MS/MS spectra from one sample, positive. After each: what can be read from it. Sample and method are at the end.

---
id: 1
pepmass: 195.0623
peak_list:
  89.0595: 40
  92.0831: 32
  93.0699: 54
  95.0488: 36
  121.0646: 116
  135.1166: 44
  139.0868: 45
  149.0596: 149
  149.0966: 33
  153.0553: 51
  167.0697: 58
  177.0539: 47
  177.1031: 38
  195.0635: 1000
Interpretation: Composition C8H12NaO4+; not identified further. Another ion of the same compound would help confirm this. Elutes at 8.9 min.

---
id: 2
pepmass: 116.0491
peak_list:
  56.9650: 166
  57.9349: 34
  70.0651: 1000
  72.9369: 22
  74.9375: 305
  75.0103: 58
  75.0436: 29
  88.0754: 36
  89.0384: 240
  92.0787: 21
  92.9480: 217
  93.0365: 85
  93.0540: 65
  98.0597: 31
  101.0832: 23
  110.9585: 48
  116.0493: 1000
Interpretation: Composition C8H6N+; not identified further. Possibly formed in the source. Much of the strong signal is not assigned to this ion. Elutes at 8.9 min.

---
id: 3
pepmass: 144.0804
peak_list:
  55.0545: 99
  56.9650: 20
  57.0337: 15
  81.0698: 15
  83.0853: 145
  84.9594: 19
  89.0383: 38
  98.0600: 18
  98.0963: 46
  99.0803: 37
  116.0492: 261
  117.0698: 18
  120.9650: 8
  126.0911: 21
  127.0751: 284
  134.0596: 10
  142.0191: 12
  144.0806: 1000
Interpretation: Composition C10H10N+; not identified further. Another ion of the same compound would help confirm this. Elutes at 8.9 min.

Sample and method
Sample origin: Homo sapiens
Sample metadata: material: stool; method: LC-MS/MS positive, data-dependent MS2 setting IE2; extract: lyophilized; treatment: omnivore diet
Title: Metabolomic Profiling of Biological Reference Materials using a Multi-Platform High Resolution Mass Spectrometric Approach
Keywords: Metabolomics, Biofluid
